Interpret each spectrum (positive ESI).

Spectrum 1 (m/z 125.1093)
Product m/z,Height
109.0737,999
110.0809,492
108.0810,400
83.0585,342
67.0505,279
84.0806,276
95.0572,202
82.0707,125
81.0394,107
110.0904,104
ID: Small ions: 108.0810 C7H10N+. Observed at 11 s.

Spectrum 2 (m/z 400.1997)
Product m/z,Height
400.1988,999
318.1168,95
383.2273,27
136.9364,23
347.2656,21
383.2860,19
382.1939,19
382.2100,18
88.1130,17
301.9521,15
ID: Small ions: 88.1130 C5H14N+. Observed at 31 s.

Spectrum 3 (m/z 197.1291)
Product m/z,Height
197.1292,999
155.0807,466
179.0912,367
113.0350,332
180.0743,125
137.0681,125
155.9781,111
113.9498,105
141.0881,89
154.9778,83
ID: Likely formula C10H16N2O2 ([M+H]+, ion C10H17N2O2+). Observed at 13 s.

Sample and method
Organism or sample type: Mus musculus
Material: dorsal root ganglia
Strain: C57BL/6
Time: 24 weeks of age
Treatment: control diet
Project: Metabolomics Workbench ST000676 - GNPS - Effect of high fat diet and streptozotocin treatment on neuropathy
